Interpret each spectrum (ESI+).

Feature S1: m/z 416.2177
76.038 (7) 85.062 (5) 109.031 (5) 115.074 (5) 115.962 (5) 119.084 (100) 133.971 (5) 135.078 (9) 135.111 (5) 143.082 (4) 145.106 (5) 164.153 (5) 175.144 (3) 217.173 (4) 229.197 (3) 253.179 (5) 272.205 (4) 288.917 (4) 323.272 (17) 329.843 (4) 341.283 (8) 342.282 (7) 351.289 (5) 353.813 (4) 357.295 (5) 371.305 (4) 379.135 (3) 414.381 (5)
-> Tentative composition C22H30N3O5+. RT = 242 s.
Annotated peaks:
- 119.084 C9H11+
- 135.111 C5H15N2O2+
- 253.179 C15H25O3+

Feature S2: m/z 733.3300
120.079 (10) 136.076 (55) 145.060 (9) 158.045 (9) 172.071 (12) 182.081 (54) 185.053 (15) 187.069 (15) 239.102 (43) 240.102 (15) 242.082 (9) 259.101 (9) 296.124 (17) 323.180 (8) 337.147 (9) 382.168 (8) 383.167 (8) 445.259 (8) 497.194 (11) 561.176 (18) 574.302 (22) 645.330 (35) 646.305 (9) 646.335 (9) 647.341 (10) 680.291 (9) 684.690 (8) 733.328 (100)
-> Small ions: 172.071 C6H10N3O3+, 145.060 C5H9N2O3+. RT = 152 s

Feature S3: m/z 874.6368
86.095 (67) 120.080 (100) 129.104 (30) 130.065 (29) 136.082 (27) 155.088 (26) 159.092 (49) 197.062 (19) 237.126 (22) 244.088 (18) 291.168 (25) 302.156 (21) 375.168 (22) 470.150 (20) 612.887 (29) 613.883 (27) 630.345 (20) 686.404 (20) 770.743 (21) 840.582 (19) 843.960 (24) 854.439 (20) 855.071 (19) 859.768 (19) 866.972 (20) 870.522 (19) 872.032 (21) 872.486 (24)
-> Small ions: 130.065 C9H8N+, 120.080 C8H10N+. RT = 189 s

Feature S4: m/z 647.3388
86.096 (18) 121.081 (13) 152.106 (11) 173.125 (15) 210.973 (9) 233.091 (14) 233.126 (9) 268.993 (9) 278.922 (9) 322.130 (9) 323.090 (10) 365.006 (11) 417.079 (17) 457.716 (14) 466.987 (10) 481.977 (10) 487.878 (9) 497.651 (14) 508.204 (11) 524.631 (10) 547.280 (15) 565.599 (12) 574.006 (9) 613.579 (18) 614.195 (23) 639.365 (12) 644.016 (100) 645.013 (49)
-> Small ions: 152.106 C9H14NO+, 86.096 C5H12N+. RT = 178 s

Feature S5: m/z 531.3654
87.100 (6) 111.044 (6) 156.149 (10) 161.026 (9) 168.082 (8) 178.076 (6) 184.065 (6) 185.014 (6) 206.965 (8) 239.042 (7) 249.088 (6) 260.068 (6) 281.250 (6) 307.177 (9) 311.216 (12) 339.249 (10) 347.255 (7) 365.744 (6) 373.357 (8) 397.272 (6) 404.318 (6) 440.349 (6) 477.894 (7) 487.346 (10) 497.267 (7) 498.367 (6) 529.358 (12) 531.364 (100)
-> Ion formula C30H52NaO6+; adduct and structure open. Another ion of the same compound would help confirm this. RT = 307 s

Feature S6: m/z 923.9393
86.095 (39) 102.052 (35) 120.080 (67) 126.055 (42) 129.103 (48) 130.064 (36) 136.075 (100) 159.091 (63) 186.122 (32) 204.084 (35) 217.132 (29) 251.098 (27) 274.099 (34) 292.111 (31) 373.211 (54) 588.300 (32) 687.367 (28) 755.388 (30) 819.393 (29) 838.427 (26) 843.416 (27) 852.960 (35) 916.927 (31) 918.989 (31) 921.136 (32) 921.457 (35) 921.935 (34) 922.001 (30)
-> Small ions: 159.091 C10H11N2+, 130.064 C9H8N+, 126.055 C6H8NO2+, 120.080 C8H10N+, 86.095 C5H12N+. RT = 190 s

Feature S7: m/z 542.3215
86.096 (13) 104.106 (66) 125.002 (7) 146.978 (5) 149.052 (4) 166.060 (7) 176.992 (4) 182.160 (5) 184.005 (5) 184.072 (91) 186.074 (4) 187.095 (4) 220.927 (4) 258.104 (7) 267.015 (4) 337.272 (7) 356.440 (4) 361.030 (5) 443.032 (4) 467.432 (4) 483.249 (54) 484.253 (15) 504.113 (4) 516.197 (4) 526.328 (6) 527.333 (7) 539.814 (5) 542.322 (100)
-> Tentative composition C26H50NNaO7P+. Class: Glycerophospholipids. RT = 254 s.
Annotated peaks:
- 86.096 C5H12N+
- 104.106 C5H14NO+
- 176.992 C3H7NaO5P+
- 187.095 C9H15O4+
- 337.272 C21H37O3+
- 542.322 precursor

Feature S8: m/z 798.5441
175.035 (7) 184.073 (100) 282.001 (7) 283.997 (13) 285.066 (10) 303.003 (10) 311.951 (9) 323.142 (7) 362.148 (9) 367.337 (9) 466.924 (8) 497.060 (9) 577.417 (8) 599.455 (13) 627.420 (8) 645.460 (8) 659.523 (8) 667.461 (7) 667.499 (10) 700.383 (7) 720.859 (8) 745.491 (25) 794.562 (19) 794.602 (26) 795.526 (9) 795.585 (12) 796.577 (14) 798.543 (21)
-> Tentative composition C45H78NNaO7P+. Another ion of the same compound would help confirm this. RT = 402 s.
Annotated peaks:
- 323.142 C24H19O+
- 362.148 C17H26NNaO4P+
- 577.417 C29H63NaO7P+
- 798.543 precursor

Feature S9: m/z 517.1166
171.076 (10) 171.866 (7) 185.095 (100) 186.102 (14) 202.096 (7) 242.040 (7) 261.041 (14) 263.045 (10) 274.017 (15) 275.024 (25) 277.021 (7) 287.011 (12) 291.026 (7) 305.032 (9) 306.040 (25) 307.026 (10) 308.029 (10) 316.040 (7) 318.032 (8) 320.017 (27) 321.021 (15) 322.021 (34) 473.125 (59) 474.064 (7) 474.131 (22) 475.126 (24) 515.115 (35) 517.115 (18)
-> Neutral losses: CO2 to 473.125. Small ions: 171.076 C7H11N2O3+. RT = 218 s

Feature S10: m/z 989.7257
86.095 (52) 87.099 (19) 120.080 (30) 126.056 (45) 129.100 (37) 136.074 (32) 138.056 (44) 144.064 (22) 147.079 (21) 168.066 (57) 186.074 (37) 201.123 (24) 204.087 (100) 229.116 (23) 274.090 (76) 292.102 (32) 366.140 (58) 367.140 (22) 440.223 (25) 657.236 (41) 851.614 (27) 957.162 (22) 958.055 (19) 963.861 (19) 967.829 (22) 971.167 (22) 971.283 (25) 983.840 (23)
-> Small ions: 168.066 C8H10NO3+, 120.080 C8H10N+. RT = 217 s

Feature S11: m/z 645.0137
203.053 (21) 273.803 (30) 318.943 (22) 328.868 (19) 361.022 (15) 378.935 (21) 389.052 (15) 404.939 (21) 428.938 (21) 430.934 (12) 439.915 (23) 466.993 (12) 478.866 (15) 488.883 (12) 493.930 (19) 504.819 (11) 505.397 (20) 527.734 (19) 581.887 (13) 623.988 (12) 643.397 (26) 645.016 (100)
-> Likely inorganic or metal-containing ion. RT = 61 s

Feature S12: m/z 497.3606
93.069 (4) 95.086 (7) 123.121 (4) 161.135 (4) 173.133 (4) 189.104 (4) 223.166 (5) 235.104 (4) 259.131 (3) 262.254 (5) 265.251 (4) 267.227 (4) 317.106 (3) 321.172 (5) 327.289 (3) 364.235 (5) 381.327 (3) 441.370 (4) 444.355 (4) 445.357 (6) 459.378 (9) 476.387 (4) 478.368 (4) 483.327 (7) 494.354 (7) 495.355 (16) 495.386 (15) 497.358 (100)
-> Small ions: 95.086 C7H11+, 93.069 C7H9+. RT = 310 s

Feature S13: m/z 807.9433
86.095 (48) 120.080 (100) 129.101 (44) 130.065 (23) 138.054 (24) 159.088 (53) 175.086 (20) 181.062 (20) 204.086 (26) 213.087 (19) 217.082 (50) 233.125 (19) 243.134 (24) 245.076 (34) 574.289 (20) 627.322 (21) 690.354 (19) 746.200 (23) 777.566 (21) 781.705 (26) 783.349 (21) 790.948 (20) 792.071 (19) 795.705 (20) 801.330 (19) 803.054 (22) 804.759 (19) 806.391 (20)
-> Small ions: 130.065 C9H8N+, 120.080 C8H10N+. RT = 215 s

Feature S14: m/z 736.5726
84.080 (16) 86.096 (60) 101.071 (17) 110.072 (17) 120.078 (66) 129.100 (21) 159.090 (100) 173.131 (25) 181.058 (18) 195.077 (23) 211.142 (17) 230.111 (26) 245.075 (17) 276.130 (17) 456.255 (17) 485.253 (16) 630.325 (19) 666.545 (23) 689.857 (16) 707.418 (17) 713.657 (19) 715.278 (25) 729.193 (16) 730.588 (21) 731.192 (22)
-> Small ions: 101.071 C4H9N2O+, 86.096 C5H12N+. RT = 214 s

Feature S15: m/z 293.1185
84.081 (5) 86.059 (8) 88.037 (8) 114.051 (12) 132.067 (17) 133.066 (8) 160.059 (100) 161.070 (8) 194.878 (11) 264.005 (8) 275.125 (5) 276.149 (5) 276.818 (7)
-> Small ions: 86.059 C4H8NO+, 84.081 C5H10N+. RT = 63 s

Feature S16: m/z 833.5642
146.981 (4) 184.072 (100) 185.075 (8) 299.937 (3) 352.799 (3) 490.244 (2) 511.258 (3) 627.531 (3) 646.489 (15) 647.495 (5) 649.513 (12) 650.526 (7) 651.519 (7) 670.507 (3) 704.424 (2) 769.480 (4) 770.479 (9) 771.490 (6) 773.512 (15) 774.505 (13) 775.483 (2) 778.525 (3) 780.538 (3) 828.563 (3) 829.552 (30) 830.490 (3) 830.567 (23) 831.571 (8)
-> Tentative composition C43H82N2O11P+. RT = 386 s.
Annotated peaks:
- 184.072 C5H15NO4P+
- 647.495 C38H67N2O6+
- 650.526 C39H73NO4P+
- 771.490 C40H72N2O10P+ (C3H10O lost)
- 774.505 C41H75O11P+•

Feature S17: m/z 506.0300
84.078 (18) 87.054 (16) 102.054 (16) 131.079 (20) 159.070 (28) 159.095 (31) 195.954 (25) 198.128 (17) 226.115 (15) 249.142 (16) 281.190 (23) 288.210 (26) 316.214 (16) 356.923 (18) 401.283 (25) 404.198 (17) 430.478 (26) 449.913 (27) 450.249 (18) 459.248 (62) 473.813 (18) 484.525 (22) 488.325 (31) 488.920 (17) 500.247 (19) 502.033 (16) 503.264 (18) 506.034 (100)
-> Small ions: 102.054 C4H8NO2+, 87.054 C3H7N2O+. RT = 144 s

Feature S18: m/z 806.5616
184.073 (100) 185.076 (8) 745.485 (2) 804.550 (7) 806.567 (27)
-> Tentatively the lipid PC 38:7 (C46H78NO8P, [M+H]+). The selected precursor is its M+2 isotope peak. RT = 367 s

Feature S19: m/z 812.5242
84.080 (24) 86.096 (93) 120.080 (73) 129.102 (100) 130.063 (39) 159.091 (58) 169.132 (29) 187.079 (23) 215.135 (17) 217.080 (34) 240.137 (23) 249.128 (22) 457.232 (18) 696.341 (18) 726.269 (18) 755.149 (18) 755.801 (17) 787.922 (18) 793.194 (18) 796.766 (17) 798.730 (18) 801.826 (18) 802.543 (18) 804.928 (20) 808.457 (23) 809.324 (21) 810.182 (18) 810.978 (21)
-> Small ions: 159.091 C10H11N2+, 129.102 C6H13N2O+, 120.080 C8H10N+, 86.096 C5H12N+, 84.080 C5H10N+. RT = 213 s

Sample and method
Species: Homo sapiens
Instrument: maXis
Data set: DrugMetabolism
